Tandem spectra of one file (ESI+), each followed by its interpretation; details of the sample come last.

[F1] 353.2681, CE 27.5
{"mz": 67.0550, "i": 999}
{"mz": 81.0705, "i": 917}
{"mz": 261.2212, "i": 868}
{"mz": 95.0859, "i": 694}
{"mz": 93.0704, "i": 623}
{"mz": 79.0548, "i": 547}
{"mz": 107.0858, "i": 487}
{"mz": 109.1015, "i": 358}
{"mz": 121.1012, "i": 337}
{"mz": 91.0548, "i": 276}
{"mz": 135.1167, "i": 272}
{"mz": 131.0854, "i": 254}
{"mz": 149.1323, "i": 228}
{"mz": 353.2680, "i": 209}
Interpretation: A weak lead: MG 18:3, C21H36O4, [M+H]+. (p = 0.57).
Peak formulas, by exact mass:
67.0550 C5H7+
79.0548 C6H7+
81.0705 C6H9+
91.0548 C7H7+
93.0704 C7H9+
95.0859 C7H11+
107.0858 C8H11+
109.1015 C8H13+
121.1012 C9H13+
131.0854 C10H11+
135.1167 C10H15+
149.1323 C11H17+
261.2212 C18H29O+ (C3H8O3 lost)
353.2680 precursor

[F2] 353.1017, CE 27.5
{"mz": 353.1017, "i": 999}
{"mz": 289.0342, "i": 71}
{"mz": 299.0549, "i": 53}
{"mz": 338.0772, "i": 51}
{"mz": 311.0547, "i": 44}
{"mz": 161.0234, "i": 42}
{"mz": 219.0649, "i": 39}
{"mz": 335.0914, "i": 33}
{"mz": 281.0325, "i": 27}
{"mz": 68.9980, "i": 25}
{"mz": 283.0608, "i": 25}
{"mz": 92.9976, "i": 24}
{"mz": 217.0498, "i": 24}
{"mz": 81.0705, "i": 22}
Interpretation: Ion C20H17O6+, likely [M+H]+ of C20H16O6; structure open. (p = 0.97).
Chance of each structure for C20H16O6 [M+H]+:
6% CC1(C)C=Cc2c(cc(O)c3c(=O)c(-c4ccc(O)c(O)c4)coc23)O1 (in silico)
4% Cycloartocarpesin, CC1(C)C=Cc2c(cc3oc(-c4ccc(O)cc4O)cc(=O)c3c2O)O1
4% CC1(C)C=Cc2c(cc3occ(-c4ccc(O)c(O)c4)c(=O)c3c2O)O1 (in silico)
86% other
Peak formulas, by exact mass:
68.9980 C3HO2+
81.0705 C6H9+
161.0234 C9H5O3+ (C11H12O3 lost)
217.0498 C12H9O4+ (C8H8O2 lost)
219.0649 C12H11O4+ (C8H6O2 lost)
283.0608 C16H11O5+ (C4H6O lost)
299.0549 C16H11O6+ (C4H6 lost)
311.0547 C17H11O6+ (C3H6 lost)
335.0914 C20H15O5+ (H2O lost)
353.1017 precursor

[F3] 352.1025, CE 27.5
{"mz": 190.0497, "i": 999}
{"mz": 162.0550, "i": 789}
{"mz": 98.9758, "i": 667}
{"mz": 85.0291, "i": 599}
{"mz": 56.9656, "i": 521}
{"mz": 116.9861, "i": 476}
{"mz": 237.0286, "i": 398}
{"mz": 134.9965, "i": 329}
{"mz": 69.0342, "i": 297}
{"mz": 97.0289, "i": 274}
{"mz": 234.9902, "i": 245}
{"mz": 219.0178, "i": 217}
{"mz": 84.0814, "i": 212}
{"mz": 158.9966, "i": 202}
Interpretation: Tentative composition C16H18NO8+. (p = 0.80).
Peak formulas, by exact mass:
69.0342 C4H5O+
84.0814 C5H10N+
85.0291 C4H5O2+
97.0289 C5H5O2+
162.0550 C9H8NO2+ (C7H10O6 lost)
190.0497 C10H8NO3+ (C6H10O5 lost)

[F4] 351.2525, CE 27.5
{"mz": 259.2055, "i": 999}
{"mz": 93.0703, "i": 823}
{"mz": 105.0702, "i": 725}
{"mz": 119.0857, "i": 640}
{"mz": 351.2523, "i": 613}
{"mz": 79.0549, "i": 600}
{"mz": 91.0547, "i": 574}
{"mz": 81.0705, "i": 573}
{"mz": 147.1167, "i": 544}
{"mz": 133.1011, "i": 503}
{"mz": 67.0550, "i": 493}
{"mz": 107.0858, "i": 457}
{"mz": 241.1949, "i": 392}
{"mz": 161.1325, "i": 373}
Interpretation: A weak lead: MG 18:4, C21H34O4, [M+H]+. (p = 0.69).
Peak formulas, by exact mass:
67.0550 C5H7+
79.0549 C6H7+
81.0705 C6H9+
91.0547 C7H7+
93.0703 C7H9+
105.0702 C8H9+
107.0858 C8H11+
119.0857 C9H11+
133.1011 C10H13+
147.1167 C11H15+
161.1325 C12H17+ (C9H18O4 lost)
241.1949 C18H25+ (C3H10O4 lost)
259.2055 C18H27O+ (C3H8O3 lost)
351.2523 precursor

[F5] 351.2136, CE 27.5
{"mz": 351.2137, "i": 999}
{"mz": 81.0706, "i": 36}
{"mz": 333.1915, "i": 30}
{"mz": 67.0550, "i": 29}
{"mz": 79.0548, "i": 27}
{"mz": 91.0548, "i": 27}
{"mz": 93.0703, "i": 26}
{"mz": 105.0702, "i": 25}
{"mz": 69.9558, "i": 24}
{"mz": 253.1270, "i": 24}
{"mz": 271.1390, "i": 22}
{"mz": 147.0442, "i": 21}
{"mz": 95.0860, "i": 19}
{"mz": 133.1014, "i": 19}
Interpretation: By mass alone: 133.1014 C10H13+, 105.0702 C8H9+, 95.0860 C7H11+, 93.0703 C7H9+, 91.0548 C7H7+, 79.0548 C6H7+.

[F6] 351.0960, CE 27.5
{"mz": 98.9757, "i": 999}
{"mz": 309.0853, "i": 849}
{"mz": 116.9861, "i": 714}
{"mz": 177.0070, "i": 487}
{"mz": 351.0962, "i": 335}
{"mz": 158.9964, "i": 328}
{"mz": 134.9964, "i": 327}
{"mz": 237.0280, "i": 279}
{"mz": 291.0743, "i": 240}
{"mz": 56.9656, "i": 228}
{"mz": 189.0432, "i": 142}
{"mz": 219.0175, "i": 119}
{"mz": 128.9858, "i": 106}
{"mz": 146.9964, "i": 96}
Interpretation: Reads as calcium adduct ion (CaC12H23O9+). (p = 0.72).

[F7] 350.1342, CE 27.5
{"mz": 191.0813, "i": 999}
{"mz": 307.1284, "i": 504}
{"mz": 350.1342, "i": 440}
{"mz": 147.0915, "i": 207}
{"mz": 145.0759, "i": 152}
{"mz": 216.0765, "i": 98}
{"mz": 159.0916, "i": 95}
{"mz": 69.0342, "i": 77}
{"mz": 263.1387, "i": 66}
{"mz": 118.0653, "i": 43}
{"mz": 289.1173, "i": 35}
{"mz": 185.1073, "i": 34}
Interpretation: Ion C16H20N3O6+, likely [M+H]+ of C16H19N3O6; structure open. (p = 0.76).
Peak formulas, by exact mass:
69.0342 C4H5O+
118.0653 C8H8N+
145.0759 C9H9N2+
147.0915 C9H11N2+
159.0916 C10H11N2+ (C6H9NO6 lost)
191.0813 C10H11N2O2+ (C6H9NO4 lost)
216.0765 C11H10N3O2+ (C5H10O4 lost)
263.1387 C14H19N2O3+ (C2HNO3 lost)
307.1284 C15H19N2O5+ (HNCO lost)
350.1342 precursor

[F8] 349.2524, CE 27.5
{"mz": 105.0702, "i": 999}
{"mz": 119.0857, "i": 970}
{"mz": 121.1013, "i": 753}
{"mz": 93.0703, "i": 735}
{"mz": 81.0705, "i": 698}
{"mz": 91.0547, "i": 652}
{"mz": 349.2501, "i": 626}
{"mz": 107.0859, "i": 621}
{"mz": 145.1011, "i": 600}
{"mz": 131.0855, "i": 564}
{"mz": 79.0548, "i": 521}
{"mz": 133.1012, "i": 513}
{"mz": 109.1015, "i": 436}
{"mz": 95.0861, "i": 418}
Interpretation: Formula candidates: C25H33O+ 0.89. Under C25H33O+: fragment formulas: 145.1011 C11H13+, 133.1012 C10H13+, 131.0855 C10H11+, 121.1013 C9H13+, 119.0857 C9H11+, 109.1015 C8H13+, 107.0859 C8H11+, 105.0702 C8H9+, 95.0861 C7H11+, 93.0703 C7H9+, 91.0547 C7H7+, 81.0705 C6H9+, 79.0548 C6H7+.

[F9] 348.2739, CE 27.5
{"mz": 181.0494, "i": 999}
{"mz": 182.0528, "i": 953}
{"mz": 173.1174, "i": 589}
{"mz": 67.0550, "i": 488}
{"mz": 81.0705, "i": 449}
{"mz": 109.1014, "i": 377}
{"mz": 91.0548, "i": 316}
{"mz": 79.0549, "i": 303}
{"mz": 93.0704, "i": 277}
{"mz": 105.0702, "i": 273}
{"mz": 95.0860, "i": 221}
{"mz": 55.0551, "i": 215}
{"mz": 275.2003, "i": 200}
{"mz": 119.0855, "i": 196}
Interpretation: Tentative composition C18H38NO5+. (p = 0.79).
Peak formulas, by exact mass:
55.0551 C4H7+
67.0550 C5H7+
79.0549 C6H7+
81.0705 C6H9+
91.0548 C7H7+
93.0704 C7H9+
95.0860 C7H11+
105.0702 C8H9+
109.1014 C8H13+
119.0855 C9H11+
173.1174 C9H17O3+ (C9H21NO2 lost)

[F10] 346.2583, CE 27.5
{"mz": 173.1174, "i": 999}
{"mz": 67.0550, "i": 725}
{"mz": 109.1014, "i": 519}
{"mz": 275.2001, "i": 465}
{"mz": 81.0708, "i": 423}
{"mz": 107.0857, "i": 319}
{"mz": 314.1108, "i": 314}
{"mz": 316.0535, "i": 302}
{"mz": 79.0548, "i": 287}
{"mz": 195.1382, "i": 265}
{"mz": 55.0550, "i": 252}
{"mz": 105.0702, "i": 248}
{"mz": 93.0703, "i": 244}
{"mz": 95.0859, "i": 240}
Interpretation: Ion C18H36NO5+, likely [M+NH4]+ of C18H32O5; structure open. (p = 0.82).
Peak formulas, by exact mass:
55.0550 C4H7+
67.0550 C5H7+
79.0548 C6H7+
81.0708 C6H9+
93.0703 C7H9+
95.0859 C7H11+
105.0702 C8H9+
107.0857 C8H11+
109.1014 C8H13+
173.1174 C9H17O3+ (C9H19NO2 lost)
275.2001 C18H27O2+ (H9NO3 lost)

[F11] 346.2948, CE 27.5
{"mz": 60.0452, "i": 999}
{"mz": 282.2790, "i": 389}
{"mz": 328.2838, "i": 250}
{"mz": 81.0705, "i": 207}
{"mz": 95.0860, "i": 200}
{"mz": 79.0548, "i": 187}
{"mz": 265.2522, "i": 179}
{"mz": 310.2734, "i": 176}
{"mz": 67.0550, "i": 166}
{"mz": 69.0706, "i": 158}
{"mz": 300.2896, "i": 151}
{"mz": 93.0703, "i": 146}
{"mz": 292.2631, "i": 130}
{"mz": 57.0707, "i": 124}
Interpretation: [M+H]+ of C19H39NO4; a weak lead is N-[(2S,3S,4R)-1,3,4-trihydroxyoctadecan-2-yl]formamide, CCCCCCCCCCCCCCC(O)C(O)C(CO)NC=O or something close to it. (p = 0.51).
Chance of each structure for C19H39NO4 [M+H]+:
11% N-[(2S,3S,4R)-1,3,4-trihydroxyoctadecan-2-yl]formamide, CCCCCCCCCCCCCCC(O)C(O)C(CO)NC=O
89% other
Peak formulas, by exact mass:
57.0707 C4H9+
60.0452 C2H6NO+
67.0550 C5H7+
69.0706 C5H9+
79.0548 C6H7+
81.0705 C6H9+
93.0703 C7H9+
95.0860 C7H11+
265.2522 C18H33O+ (CH7NO3 lost)
282.2790 C18H36NO+ (CH2O2 + H2O lost)
292.2631 C19H34NO+ (3 H2O lost)
300.2896 C18H38NO2+ (CH2O2 lost)
310.2734 C19H36NO2+ (2 H2O lost)
328.2838 C19H38NO3+ (H2O lost)

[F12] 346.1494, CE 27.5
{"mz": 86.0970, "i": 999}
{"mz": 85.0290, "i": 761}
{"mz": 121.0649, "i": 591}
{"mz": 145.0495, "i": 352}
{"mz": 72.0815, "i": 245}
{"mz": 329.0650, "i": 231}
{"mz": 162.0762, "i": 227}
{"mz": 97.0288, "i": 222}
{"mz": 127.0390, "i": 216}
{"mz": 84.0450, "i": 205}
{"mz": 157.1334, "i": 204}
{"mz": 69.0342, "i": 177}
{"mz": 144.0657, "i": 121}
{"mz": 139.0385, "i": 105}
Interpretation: By mass alone: 162.0762 C6H12NO4+, 157.1334 C8H17N2O+, 145.0495 C6H9O4+, 144.0657 C6H10NO3+, 127.0390 C6H7O3+, 121.0649 C8H9O+, 97.0288 C5H5O2+, 86.0970 C5H12N+, 85.0290 C4H5O2+.

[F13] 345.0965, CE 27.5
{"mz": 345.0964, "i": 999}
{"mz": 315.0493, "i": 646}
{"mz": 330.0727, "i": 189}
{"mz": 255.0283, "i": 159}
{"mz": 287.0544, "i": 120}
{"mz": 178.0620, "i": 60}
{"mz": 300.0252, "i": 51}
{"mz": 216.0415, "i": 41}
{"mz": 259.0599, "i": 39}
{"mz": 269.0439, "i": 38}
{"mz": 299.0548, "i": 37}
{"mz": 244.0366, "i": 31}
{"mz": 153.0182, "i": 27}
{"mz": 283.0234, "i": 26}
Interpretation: [M+H]+ of C18H16O7; a weak lead is 7-demethylrobustigenin, COc1cc(OC)c(-c2coc3cc(O)cc(O)c3c2=O)cc1OC or something close to it. (p = 0.51).
Chance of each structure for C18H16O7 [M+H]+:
42% 7-demethylrobustigenin, COc1cc(OC)c(-c2coc3cc(O)cc(O)c3c2=O)cc1OC
58% other
Peak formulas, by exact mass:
153.0182 C7H5O4+ (C11H12O3 lost)
259.0599 C14H11O5+ (C4H6O2 lost)
269.0439 C15H9O5+ (C3H8O2 lost)
287.0544 C15H11O6+ (C3H6O lost)
299.0548 C16H11O6+ (C2H6O lost)
315.0493 C16H11O7+ (C2H6 lost)
330.0727 C17H14O7+•
345.0964 precursor

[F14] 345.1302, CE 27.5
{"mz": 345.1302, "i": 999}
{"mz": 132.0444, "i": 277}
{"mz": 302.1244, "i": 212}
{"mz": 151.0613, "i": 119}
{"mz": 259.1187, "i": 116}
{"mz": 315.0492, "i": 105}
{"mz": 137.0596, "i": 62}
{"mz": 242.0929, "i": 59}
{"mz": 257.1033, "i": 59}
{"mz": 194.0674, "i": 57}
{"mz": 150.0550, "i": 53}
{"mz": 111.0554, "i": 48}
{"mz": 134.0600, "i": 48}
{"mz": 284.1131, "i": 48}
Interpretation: Precursor loses HNCO to 302.1244. Formula candidates: C15H17N6O4+ 0.85. If right, neutral C15H16N6O4, [M+H]+. Under C15H17N6O4+: fragments: 302.1244 C14H16N5O3+, 259.1187 C13H15N4O2+, 257.1033 C13H13N4O2+, 242.0929 C13H12N3O2+, 194.0674 C7H8N5O2+, 151.0613 C6H7N4O+, 150.0550 C8H8NO2+, 137.0596 C8H9O2+, 134.0600 C8H8NO+, 132.0444 C8H6NO+, 111.0554 C5H7N2O+.

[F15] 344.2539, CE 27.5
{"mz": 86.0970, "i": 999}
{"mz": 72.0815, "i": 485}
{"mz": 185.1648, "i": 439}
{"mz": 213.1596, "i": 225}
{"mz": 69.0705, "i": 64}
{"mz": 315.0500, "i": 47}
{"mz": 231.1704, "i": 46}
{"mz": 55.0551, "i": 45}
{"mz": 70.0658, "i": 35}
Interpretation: [M+H]+ of C17H33N3O4; a weak lead is Val-Leu-Ile, CCC(C)C(NC(=O)C(CC(C)C)NC(=O)C(N)C(C)C)C(=O)O or something close to it. Likely class: Polypeptides. (p = 0.52).
Chance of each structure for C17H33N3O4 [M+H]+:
6% Val-Ile-Ile, CCC(C)C(NC(=O)C(NC(=O)C(N)C(C)C)C(C)CC)C(=O)O
4% Val-Ile-Leu, CCC(C)C(NC(=O)C(N)C(C)C)C(=O)NC(CC(C)C)C(=O)O
3% Val-Leu-Ile, CCC(C)C(NC(=O)C(CC(C)C)NC(=O)C(N)C(C)C)C(=O)O
87% other
Peak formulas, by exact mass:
55.0551 C4H7+
69.0705 C5H9+
72.0815 C4H10N+
86.0970 C5H12N+
185.1648 C10H21N2O+ (C7H13NO3 lost)
213.1596 C11H21N2O2+ (C6H13NO2 lost)
231.1704 C11H23N2O3+ (C6H11NO lost)

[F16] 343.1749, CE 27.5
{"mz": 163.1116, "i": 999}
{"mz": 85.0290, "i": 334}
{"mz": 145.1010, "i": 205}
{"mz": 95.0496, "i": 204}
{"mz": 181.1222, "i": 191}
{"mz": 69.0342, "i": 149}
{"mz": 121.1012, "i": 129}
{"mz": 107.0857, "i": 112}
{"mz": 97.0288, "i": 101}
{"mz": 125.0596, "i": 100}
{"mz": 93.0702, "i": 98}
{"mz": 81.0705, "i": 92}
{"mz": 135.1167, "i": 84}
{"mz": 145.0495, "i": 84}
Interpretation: Ion C17H27O7+, likely [M+H]+ of C17H26O7; structure open. (p = 0.75).
Chance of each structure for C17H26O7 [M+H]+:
13% Jasmolone glucoside, CCC=CCC1=C(C)C(OC2OC(CO)C(O)C(O)C2O)CC1=O
87% other
Peak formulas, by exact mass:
69.0342 C4H5O+
81.0705 C6H9+
85.0290 C4H5O2+
93.0702 C7H9+
95.0496 C6H7O+
97.0288 C5H5O2+
107.0857 C8H11+
121.1012 C9H13+
125.0596 C7H9O2+
135.1167 C10H15+
145.0495 C6H9O4+ (C11H18O3 lost)
145.1010 C11H13+ (C6H14O7 lost)
163.1116 C11H15O+ (C6H12O6 lost)
181.1222 C11H17O2+ (C6H10O5 lost)

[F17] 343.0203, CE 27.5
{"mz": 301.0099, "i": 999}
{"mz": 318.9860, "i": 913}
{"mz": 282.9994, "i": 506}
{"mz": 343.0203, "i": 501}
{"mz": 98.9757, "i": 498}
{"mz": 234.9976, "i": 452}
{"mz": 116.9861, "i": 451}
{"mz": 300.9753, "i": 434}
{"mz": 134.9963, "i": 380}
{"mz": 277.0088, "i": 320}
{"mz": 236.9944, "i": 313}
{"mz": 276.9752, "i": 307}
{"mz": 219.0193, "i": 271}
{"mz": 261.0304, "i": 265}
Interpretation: Reads as metal adduct ion. (p = 0.54).

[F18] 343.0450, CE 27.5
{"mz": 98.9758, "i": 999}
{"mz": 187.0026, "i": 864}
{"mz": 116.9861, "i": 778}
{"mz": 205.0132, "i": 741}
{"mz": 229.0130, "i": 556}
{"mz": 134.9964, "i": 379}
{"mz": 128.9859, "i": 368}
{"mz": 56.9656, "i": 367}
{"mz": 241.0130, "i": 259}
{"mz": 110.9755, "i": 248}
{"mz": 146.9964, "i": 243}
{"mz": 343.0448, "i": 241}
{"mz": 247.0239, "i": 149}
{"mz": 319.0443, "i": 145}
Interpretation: Reads as calcium adduct ion (CaC11H15N2O8+). (p = 0.70).

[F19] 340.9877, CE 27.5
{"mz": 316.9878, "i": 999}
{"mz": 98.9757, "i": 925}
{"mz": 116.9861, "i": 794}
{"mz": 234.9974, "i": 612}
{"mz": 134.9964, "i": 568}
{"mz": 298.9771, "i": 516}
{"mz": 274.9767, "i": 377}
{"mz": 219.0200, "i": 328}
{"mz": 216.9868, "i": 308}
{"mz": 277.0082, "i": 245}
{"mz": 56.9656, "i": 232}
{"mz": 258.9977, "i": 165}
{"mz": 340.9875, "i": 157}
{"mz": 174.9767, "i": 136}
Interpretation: Reads as inorganic or metal-containing ion. (p = 0.80).

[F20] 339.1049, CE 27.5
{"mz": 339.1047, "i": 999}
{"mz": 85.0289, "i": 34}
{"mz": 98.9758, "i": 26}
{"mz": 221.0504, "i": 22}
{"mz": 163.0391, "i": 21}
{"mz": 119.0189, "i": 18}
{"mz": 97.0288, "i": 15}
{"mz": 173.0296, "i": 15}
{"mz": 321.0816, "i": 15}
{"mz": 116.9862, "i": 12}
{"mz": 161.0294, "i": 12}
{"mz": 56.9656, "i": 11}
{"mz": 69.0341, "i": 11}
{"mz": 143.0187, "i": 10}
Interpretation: By mass alone: 97.0288 C5H5O2+, 85.0289 C4H5O2+.

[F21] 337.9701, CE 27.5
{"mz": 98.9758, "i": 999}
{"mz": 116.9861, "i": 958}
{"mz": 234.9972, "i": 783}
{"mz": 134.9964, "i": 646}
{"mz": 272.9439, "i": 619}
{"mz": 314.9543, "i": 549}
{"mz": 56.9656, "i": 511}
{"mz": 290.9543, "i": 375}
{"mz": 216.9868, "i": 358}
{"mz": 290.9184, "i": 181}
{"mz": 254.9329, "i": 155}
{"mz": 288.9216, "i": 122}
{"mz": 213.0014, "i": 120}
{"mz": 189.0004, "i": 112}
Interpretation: Reads as inorganic or metal-containing ion. (p = 0.80).

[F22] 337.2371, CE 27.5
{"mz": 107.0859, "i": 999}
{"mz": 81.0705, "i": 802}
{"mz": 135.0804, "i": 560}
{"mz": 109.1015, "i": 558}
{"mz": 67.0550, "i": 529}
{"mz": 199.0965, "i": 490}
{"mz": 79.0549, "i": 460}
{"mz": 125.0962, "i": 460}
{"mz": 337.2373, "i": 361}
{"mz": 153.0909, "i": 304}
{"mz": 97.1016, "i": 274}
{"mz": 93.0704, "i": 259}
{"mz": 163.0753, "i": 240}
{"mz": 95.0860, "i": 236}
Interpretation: Ion C20H33O4+, likely [M+H]+ of C20H32O4; structure open. (p = 0.82).
Chance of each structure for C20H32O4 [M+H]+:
9% CC1CCC(C(C)C)C(OC(=O)C23CCC(C)(C(=O)O2)C3(C)C)C1
6% CC1CCC(C)COC(=O)C2=C(CC(C)CCC(C)C2)C(=O)OC1
4% CC1CCC(C(C)C)C(OC(=O)C2C(C=CCC(=O)O)C2(C)C)C1
4% 1,12-dioxacyclodocosa-3,14-diene-2,13-dione, O=C1C=CCCCCCCCOC(=O)C=CCCCCCCCO1
77% other
Peak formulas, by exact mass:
67.0550 C5H7+
79.0549 C6H7+
81.0705 C6H9+
93.0704 C7H9+
95.0860 C7H11+
97.1016 C7H13+
107.0859 C8H11+
109.1015 C8H13+
125.0962 C8H13O+
135.0804 C9H11O+
153.0909 C9H13O2+ (C11H20O2 lost)
163.0753 C10H11O2+ (C10H22O2 lost)
199.0965 C10H15O4+ (C10H18 lost)
337.2373 precursor

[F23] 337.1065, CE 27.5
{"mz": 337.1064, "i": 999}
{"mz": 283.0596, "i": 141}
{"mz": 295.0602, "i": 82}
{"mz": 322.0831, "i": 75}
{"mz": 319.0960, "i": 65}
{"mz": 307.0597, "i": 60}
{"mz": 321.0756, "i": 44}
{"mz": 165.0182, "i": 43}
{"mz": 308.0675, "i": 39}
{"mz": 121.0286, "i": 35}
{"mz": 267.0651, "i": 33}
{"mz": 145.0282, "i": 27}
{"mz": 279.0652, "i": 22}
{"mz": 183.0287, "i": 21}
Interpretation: [M+H]+ of C20H16O5; a weak lead is Alpinumisoflavone, CC1(C)C=Cc2c(cc3occ(-c4ccc(O)cc4)c(=O)c3c2O)O1 or something close to it. (p = 0.53).
Chance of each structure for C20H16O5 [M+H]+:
22% Alpinumisoflavone, CC1(C)C=Cc2c(cc3occ(-c4ccc(O)cc4)c(=O)c3c2O)O1
78% other
Peak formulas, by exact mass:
121.0286 C7H5O2+
145.0282 C9H5O2+ (C11H12O3 lost)
165.0182 C8H5O4+ (C12H12O lost)
183.0287 C8H7O5+ (C12H10 lost)
267.0651 C16H11O4+ (C4H6O lost)
279.0652 C17H11O4+ (C3H6O lost)
283.0596 C16H11O5+ (C4H6 lost)
295.0602 C17H11O5+ (C3H6 lost)
307.0597 C18H11O5+ (C2H6 lost)
308.0675 C18H12O5+•
319.0960 C20H15O4+ (H2O lost)
321.0756 C19H13O5+ (CH4 lost)
322.0831 C19H14O5+•
337.1064 precursor

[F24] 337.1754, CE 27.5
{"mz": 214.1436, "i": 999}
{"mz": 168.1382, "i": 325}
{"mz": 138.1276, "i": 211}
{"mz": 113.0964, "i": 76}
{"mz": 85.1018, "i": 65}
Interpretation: Formula candidates: C17H25N2O5+ 0.59. If right, neutral C17H24N2O5, [M+H]+. Under C17H25N2O5+: assigned ions: 214.1436 C11H20NO3+, 168.1382 C10H18NO+, 138.1276 C9H16N+, 113.0964 C7H13O+, 85.1018 C6H13+.

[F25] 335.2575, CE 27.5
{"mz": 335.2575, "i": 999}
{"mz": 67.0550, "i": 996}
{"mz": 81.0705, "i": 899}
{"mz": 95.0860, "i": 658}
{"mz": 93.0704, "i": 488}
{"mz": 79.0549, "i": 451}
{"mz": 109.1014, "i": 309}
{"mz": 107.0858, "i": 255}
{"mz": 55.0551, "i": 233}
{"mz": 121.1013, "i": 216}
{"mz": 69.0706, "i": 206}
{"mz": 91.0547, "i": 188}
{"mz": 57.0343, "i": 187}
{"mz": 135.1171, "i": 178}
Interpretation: A weak lead: MG 18:3, C21H36O4, [M+H-H2O]+. (p = 0.60).
Peak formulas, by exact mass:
55.0551 C4H7+
57.0343 C3H5O+
67.0550 C5H7+
69.0706 C5H9+
79.0549 C6H7+
81.0705 C6H9+
91.0547 C7H7+
93.0704 C7H9+
95.0860 C7H11+
107.0858 C8H11+
109.1014 C8H13+
121.1013 C9H13+
135.1171 C10H15+
335.2575 precursor

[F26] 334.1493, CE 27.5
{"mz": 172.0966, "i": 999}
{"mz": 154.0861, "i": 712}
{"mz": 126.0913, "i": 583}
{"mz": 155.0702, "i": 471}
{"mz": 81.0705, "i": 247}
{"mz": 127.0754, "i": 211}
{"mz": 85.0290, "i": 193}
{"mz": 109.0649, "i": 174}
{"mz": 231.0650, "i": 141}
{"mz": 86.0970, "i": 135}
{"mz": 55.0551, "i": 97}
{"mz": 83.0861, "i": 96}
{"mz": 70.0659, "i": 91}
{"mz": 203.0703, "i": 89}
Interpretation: Ion C14H24NO8+, likely [M+H]+ of C14H23NO8; structure open. (p = 0.75).
Peak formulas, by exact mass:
55.0551 C4H7+
70.0659 C4H8N+
81.0705 C6H9+
83.0861 C6H11+
85.0290 C4H5O2+
86.0970 C5H12N+
109.0649 C7H9O+
126.0913 C7H12NO+
127.0754 C7H11O2+
154.0861 C8H12NO2+ (C6H12O6 lost)
155.0702 C8H11O3+ (C6H13NO5 lost)
172.0966 C8H14NO3+ (C6H10O5 lost)
203.0703 C12H11O3+ (C2H13NO5 lost)
231.0650 C13H11O4+ (CH13NO4 lost)

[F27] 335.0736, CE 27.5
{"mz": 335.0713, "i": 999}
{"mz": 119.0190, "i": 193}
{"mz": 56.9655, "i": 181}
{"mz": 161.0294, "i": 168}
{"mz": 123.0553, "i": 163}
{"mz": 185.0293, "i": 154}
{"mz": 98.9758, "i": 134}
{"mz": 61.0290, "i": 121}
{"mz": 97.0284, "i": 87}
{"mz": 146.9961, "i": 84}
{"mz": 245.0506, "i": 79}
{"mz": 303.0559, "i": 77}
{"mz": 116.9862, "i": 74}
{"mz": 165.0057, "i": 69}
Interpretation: By mass alone: 123.0553 C6H7N2O+, 97.0284 C5H5O2+.

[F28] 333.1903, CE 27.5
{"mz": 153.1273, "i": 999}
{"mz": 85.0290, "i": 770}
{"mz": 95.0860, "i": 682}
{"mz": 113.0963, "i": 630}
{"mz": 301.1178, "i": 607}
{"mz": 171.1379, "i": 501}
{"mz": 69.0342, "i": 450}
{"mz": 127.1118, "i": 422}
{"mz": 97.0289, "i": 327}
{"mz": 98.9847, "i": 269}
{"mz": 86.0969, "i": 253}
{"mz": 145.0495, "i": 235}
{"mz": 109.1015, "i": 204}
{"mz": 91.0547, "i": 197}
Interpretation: Precursor loses C6H10O5 to 171.1379, C6H12O6 to 153.1273. By mass alone: 171.1379 C10H19O2+, 153.1273 C10H17O+, 145.0495 C6H9O4+, 127.1118 C8H15O+, 113.0963 C7H13O+, 109.1015 C8H13+, 97.0289 C5H5O2+, 95.0860 C7H11+, 91.0547 C7H7+, 86.0969 C5H12N+, 85.0290 C4H5O2+.

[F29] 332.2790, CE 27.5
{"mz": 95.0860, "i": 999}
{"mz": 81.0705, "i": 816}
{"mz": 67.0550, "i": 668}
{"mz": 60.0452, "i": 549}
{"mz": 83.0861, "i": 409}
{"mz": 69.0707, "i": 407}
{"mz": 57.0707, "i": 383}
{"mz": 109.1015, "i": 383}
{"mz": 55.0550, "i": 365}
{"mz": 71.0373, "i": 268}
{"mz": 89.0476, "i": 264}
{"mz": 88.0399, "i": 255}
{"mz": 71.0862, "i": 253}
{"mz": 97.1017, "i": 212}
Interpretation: Tentative composition C18H38NO4+. (p = 0.86).
Peak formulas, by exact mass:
55.0550 C4H7+
57.0707 C4H9+
67.0550 C5H7+
69.0707 C5H9+
71.0862 C5H11+
81.0705 C6H9+
83.0861 C6H11+
95.0860 C7H11+
97.1017 C7H13+
109.1015 C8H13+

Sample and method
Organism listed for the study: Cyperus rotundus
MS platform: Q Exactive
Title: Reference metabolome of Cyperus rotundus, several tissues, redundant spectra removed
